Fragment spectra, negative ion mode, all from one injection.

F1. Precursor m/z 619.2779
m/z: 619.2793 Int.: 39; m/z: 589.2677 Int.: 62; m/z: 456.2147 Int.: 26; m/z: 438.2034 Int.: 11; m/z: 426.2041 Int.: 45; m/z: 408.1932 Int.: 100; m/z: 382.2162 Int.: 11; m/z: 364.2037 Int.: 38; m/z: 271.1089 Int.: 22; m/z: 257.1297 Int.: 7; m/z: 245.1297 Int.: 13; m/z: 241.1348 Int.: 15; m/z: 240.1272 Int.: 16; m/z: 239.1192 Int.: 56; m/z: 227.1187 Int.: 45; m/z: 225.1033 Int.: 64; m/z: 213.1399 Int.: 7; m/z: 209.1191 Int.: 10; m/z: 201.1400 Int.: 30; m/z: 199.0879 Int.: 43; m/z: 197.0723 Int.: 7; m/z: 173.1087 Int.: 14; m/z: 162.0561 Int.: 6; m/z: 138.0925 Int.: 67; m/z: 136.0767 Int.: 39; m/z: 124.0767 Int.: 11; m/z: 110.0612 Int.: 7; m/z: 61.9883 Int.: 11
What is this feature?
Mass differences fit CH2O to 589.2677. Low-mass fragments fit 173.1087 C11H13N2-, 138.0925 C8H12NO-, 136.0767 C8H10NO-, 124.0767 C7H10NO-, 110.0612 C6H8NO-. Collision energy 27.5.

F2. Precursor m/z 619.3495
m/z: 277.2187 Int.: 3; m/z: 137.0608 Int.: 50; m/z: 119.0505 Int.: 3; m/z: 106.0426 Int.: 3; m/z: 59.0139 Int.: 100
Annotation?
Ion formula probably C34H51O10-. Confidence 0.77. Collision energy 27.5.
Assigned peaks: m/z 137.0608 C8H9O2-; m/z 59.0139 C2H3O2-

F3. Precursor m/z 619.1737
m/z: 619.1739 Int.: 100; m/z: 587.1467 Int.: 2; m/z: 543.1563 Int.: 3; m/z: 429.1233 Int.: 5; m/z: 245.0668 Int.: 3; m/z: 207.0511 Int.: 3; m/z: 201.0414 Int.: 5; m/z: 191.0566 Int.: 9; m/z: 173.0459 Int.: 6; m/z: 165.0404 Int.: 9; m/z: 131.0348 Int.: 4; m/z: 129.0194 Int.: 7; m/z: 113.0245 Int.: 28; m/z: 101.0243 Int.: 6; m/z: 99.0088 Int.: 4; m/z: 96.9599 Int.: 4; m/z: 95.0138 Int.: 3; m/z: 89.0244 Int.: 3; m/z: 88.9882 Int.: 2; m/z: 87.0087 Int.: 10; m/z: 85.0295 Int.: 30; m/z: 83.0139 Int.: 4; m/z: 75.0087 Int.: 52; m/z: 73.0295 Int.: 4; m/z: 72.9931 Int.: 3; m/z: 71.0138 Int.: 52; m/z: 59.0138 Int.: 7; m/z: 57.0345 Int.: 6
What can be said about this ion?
Tentatively COC1C(C(=O)O)OC(OC2C(OC3COC(OC(CO)C(O)C(O)C(=O)O)C(O)C3O)OCC(O)C2O)C(O)C1O or a related isomer (C22H36O20, [M-H]-). Class: Organooxygen compounds. Confidence 0.51. Collision energy 27.5.
Assigned peaks: m/z 619.1739 C22H35O20- (precursor); m/z 587.1467 C21H31O19- (loss of CH4O); m/z 543.1563 C20H31O17- (loss of C2H4O3); m/z 245.0668 C10H13O7-; m/z 207.0511 C7H11O7-; m/z 201.0414 C8H9O6-; m/z 191.0566 C7H11O6-; m/z 173.0459 C7H9O5-; m/z 165.0404 C5H9O6-; m/z 131.0348 C5H7O4-; m/z 129.0194 C5H5O4-; m/z 113.0245 C5H5O3-; m/z 101.0243 C4H5O3-; m/z 99.0088 C4H3O3-; m/z 95.0138 C5H3O2-; m/z 89.0244 C3H5O3-; m/z 88.9882 C2HO4-; m/z 87.0087 C3H3O3-; m/z 85.0295 C4H5O2-; m/z 83.0139 C4H3O2-; m/z 75.0087 C2H3O3-; m/z 73.0295 C3H5O2-; m/z 72.9931 C2HO3-; m/z 71.0138 C3H3O2-; m/z 59.0138 C2H3O2-; m/z 57.0345 C3H5O-

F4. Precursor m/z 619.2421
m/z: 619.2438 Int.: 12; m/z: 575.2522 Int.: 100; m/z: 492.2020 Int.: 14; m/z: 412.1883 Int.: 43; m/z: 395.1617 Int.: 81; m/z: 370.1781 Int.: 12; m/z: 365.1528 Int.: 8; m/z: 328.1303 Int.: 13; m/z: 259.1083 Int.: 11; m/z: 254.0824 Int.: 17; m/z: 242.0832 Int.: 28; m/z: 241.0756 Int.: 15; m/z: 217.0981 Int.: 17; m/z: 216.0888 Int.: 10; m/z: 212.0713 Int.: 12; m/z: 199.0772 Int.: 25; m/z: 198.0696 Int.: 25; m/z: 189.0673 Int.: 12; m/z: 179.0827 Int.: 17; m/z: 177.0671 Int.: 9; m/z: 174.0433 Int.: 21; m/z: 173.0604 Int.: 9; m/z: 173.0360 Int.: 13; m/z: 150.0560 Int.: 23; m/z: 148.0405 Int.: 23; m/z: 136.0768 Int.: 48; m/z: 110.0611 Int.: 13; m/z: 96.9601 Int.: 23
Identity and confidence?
Mass differences fit CO2 to 575.2522. Low-mass fragments fit 136.0768 C8H10NO-, 110.0611 C6H8NO-. Collision energy 27.5.

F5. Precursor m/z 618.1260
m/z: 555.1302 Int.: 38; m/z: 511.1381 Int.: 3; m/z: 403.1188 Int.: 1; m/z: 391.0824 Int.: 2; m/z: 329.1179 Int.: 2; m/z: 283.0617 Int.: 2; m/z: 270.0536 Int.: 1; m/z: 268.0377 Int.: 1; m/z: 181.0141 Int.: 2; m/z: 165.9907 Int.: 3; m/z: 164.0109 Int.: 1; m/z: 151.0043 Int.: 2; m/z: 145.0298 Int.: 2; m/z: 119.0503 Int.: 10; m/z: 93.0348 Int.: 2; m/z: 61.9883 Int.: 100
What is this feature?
Ranked ion formulas (unconfirmed): C31H24NO13- (93% of fragment height); C23H28N3O15S- (100% of fragment height). Collision energy 27.5.

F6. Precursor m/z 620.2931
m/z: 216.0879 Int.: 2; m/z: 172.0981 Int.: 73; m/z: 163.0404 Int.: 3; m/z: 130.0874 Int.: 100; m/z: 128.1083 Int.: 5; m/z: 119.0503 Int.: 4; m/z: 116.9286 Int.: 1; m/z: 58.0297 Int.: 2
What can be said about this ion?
Ranked ion formulas (unconfirmed): C28H46NO14- (96% of fragment height). Under C28H46NO14-: peaks explained: 172.0981 C8H14NO3-, 130.0874 C6H12NO2-, 128.1083 C7H14NO-. Collision energy 27.5.

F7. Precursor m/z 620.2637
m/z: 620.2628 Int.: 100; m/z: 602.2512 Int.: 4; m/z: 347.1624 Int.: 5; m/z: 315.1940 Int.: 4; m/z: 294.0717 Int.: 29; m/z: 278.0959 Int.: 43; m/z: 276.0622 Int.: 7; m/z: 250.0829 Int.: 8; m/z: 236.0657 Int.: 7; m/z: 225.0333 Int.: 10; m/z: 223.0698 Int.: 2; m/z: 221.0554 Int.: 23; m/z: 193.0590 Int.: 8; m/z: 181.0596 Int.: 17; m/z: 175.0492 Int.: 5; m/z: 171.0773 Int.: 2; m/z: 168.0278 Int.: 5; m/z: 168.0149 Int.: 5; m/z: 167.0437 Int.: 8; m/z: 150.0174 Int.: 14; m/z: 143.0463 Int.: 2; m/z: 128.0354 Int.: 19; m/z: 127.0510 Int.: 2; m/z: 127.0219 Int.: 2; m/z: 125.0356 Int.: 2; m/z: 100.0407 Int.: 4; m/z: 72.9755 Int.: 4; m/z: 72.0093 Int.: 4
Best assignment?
Low-mass fragments fit 128.0354 C5H6NO3-, 100.0407 C4H6NO2-, 72.0093 C2H2NO2-. Collision energy 27.5.

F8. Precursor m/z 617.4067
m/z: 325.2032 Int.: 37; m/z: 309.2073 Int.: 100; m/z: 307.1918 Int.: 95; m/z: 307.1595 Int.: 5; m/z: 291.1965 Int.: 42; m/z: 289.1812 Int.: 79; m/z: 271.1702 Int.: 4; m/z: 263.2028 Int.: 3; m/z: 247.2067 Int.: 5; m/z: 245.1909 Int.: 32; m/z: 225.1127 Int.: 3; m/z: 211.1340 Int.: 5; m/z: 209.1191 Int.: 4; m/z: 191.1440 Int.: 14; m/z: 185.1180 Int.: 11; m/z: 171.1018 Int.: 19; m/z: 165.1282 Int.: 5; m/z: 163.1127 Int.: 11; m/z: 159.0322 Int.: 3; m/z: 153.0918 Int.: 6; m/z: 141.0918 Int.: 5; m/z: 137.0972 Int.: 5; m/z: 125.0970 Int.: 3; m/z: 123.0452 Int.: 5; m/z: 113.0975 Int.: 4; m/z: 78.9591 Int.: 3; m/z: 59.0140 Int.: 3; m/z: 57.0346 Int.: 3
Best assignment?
Ion formula probably C36H57O8-. Confidence 0.77. Collision energy 27.5.
Assigned peaks: m/z 325.2032 C18H29O5-; m/z 309.2073 C18H29O4-; m/z 307.1918 C18H27O4-; m/z 291.1965 C18H27O3-; m/z 289.1812 C18H25O3-; m/z 271.1702 C18H23O2-; m/z 247.2067 C17H27O-; m/z 245.1909 C17H25O-; m/z 211.1340 C12H19O3-; m/z 209.1191 C12H17O3-; m/z 191.1440 C13H19O-; m/z 185.1180 C10H17O3-; m/z 171.1018 C9H15O3-; m/z 165.1282 C11H17O-; m/z 163.1127 C11H15O-; m/z 153.0918 C9H13O2-; m/z 141.0918 C8H13O2-; m/z 137.0972 C9H13O-; m/z 123.0452 C7H7O2-

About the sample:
Species named by the depositors: Cycas revoluta
Acquired on: Q Exactive
Dataset: Reference metabolome of Cycas revoluta, several tissues, redundant spectra removed
